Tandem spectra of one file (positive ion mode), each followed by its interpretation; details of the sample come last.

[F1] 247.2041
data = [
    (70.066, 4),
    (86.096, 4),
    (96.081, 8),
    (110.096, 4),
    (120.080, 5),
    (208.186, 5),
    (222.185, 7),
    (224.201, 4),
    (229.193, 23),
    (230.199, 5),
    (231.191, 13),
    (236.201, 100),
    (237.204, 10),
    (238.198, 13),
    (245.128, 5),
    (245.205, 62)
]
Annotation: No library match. No formula scored well. Precursor loses H2O to 229.193. Eluted at 296 s.

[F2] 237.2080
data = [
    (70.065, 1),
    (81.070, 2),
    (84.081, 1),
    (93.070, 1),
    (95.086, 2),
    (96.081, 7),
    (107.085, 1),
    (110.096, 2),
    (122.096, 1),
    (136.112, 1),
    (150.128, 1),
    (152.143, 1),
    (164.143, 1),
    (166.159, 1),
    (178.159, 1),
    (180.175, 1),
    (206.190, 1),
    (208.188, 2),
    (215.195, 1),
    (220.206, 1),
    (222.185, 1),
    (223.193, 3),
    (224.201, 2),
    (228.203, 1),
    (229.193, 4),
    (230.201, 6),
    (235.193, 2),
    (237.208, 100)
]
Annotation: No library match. No formula scored well. By mass alone: 166.159 C11H20N+, 164.143 C11H18N+, 152.143 C10H18N+, 150.128 C10H16N+, 136.112 C9H14N+, 122.096 C8H12N+, 110.096 C7H12N+, 96.081 C6H10N+, 84.081 C5H10N+, 70.065 C4H8N+. Eluted at 333 s.

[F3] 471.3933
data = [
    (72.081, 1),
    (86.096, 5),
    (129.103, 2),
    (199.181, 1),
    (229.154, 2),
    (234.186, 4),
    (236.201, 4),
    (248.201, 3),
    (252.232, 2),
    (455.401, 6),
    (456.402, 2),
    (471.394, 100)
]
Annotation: Possibly a dimer of the ion at 236.201. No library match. Tentative formulas, best first: C30H51N2O2+, score 0.62. If right, neutral C30H50N2O2, [M+H]+. Under C30H51N2O2+: main product ions: 252.232 C16H30NO+, 248.201 C16H26NO+, 236.201 C15H26NO+, 234.186 C15H24NO+, 199.181 C11H23N2O+, 129.103 C6H13N2O+, 86.096 C5H12N+, 72.081 C4H10N+. Eluted at 284 s.

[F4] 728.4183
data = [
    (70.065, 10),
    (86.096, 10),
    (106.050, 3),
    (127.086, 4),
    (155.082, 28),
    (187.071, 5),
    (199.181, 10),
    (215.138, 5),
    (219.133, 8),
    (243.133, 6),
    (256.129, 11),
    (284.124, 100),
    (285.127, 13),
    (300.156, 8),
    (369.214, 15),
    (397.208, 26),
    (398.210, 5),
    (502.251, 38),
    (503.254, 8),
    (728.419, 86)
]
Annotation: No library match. No formula scored well. By mass alone: 86.096 C5H12N+, 70.065 C4H8N+. Eluted at 313 s.

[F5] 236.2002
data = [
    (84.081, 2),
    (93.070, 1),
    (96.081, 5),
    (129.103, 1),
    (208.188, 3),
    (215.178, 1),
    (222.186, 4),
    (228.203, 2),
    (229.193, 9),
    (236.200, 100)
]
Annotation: Ion formula probably C15H26NO+. This scan alone may not settle the call. Eluted at 258 s.

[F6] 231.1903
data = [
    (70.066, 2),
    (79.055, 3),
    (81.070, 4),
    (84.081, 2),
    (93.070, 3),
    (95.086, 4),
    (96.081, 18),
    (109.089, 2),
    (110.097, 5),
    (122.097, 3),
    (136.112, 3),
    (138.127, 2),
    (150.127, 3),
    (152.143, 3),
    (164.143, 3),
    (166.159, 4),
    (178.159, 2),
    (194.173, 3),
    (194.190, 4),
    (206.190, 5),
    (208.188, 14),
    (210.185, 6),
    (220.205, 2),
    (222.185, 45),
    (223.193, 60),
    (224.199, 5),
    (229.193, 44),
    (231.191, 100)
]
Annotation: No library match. No formula scored well. Eluted at 313 s.

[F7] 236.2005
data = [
    (70.065, 1, "C4H8N+"),
    (79.055, 1, "C6H7+"),
    (81.070, 2, "C6H9+"),
    (84.081, 1, "C5H10N+"),
    (93.070, 1, "C7H9+"),
    (95.086, 2, "C7H11+"),
    (96.081, 6, "C6H10N+"),
    (107.085, 1, "C8H11+"),
    (109.101, 1, "C8H13+"),
    (110.097, 2, "C7H12N+"),
    (121.101, 1, "C9H13+"),
    (122.097, 1, "C8H12N+"),
    (136.112, 1, "C9H14N+"),
    (150.128, 1, "C10H16N+ loss of C5H10O"),
    (152.143, 1, "C10H18N+ loss of C5H8O"),
    (164.144, 1, "C11H18N+ loss of C4H8O"),
    (166.159, 1, "C11H20N+ loss of C4H6O"),
    (178.159, 1, "C12H20N+ loss of C3H6O"),
    (180.174, 1, "C12H22N+ loss of C3H4O"),
    (194.154, 1, "C12H20NO+ loss of C3H6"),
    (201.180, 1),
    (206.190, 1, "C14H24N+ loss of CH2O"),
    (208.188, 5),
    (215.178, 2),
    (222.185, 1, "C14H24NO+ loss of CH2"),
    (224.201, 1),
    (234.185, 1),
    (236.201, 100, "precursor")
]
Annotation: Ion formula probably C15H26NO+. (p = 0.82). Eluted at 304 s.

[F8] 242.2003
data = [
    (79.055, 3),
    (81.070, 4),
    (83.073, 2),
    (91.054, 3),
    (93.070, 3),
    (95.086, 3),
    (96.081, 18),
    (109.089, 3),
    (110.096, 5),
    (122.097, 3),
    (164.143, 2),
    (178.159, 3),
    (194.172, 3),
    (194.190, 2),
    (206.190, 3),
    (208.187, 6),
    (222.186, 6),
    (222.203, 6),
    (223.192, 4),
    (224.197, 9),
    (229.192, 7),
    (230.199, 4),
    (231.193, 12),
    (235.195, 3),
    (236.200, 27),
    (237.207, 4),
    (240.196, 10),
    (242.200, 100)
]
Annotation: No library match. No formula scored well. Eluted at 323 s.

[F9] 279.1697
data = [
    (70.065, 3),
    (84.081, 4),
    (86.096, 32, "C5H12N+"),
    (103.054, 8, "C8H7+"),
    (120.080, 100),
    (121.084, 9),
    (166.086, 7, "C9H12NO2+"),
    (279.170, 17, "precursor")
]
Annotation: Tentatively H-Phe-Leu-OH, CC(C)CC(NC(=O)C(N)Cc1ccccc1)C(=O)O or a related isomer (C15H22N2O3, [M+H]+). Likely class: Carboxylic acids and derivatives. (p = 0.55). Eluted at 273 s.

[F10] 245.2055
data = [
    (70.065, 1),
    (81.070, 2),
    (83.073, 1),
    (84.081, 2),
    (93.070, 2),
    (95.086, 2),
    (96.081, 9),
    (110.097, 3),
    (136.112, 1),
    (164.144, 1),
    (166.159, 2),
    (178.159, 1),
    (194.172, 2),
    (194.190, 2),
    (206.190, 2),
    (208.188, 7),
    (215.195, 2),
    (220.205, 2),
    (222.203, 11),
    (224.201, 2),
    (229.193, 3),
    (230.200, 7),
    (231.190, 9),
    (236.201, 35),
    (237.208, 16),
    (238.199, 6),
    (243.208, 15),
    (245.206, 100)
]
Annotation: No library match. No formula scored well. Eluted at 330 s.

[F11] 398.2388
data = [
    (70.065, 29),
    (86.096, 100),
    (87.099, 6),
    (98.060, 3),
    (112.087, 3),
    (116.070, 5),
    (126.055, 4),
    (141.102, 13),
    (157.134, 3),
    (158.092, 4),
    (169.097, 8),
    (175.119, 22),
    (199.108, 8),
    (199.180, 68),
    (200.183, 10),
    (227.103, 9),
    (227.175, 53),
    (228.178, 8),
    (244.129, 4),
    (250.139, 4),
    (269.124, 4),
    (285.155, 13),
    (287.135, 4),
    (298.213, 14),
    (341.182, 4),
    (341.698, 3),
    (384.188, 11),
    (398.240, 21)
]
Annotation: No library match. No formula scored well. By mass alone: 116.070 C5H10NO2+, 86.096 C5H12N+, 70.065 C4H8N+. Eluted at 254 s.

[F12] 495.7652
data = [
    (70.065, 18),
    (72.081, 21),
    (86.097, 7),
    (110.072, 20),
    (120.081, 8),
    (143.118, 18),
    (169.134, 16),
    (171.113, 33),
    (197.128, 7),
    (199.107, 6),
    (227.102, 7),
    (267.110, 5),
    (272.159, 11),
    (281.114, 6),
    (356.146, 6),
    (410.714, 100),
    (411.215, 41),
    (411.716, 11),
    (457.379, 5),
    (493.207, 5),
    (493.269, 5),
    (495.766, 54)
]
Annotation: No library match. No formula scored well. By mass alone: 86.097 C5H12N+, 72.081 C4H10N+, 70.065 C4H8N+. Eluted at 289 s.

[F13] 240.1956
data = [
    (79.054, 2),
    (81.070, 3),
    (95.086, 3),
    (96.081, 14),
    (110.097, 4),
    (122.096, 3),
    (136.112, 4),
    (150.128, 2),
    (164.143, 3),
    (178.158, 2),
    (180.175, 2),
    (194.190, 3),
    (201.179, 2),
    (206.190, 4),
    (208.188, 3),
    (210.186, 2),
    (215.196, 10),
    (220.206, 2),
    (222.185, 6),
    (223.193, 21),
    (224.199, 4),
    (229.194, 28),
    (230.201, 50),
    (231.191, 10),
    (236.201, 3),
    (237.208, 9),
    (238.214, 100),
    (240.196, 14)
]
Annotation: Ion formula probably C14H26NO2+. Some main peaks are unassigned, so the spectrum may be mixed. Eluted at 334 s.

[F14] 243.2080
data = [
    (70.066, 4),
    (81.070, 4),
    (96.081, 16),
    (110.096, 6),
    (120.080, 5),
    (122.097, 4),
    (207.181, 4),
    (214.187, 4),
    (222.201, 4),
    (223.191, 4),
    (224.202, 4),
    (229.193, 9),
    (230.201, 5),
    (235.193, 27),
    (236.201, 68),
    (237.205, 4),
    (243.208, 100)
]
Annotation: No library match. No formula scored well. By mass alone: 110.096 C7H12N+, 96.081 C6H10N+, 81.070 C6H9+, 70.066 C4H8N+. Eluted at 308 s.

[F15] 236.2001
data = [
    (70.065, 1, "C4H8N+"),
    (81.070, 1, "C6H9+"),
    (84.081, 1, "C5H10N+"),
    (93.070, 1, "C7H9+"),
    (95.085, 1, "C7H11+"),
    (96.081, 4, "C6H10N+"),
    (107.085, 1, "C8H11+"),
    (110.097, 1, "C7H12N+"),
    (122.096, 1, "C8H12N+"),
    (136.111, 1, "C9H14N+"),
    (150.128, 1, "C10H16N+ loss of C5H10O"),
    (151.135, 1),
    (152.143, 1, "C10H18N+ loss of C5H8O"),
    (164.143, 1, "C11H18N+ loss of C4H8O"),
    (166.158, 1, "C11H20N+ loss of C4H6O"),
    (178.159, 1, "C12H20N+ loss of C3H6O"),
    (180.175, 1, "C12H22N+ loss of C3H4O"),
    (200.191, 1),
    (206.190, 1, "C14H24N+ loss of CH2O"),
    (207.179, 1),
    (208.187, 2),
    (215.178, 1),
    (222.185, 1, "C14H24NO+ loss of CH2"),
    (224.201, 1),
    (228.203, 3),
    (229.193, 1),
    (234.185, 1),
    (236.201, 100, "precursor")
]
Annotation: Ion formula probably C15H26NO+. (p = 0.82). Eluted at 283 s.

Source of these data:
Species: Xestospongia (sponge)
Study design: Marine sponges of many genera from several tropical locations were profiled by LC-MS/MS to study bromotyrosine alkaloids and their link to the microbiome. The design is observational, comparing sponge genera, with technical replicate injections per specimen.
This injection: extract: dichloromethane-methanol (1:1); material: frozen sponge tissue; setting: Solomon Islands; method: C18 reversed phase, positive ESI, Bruker ImpactII Qq-TOF
Title: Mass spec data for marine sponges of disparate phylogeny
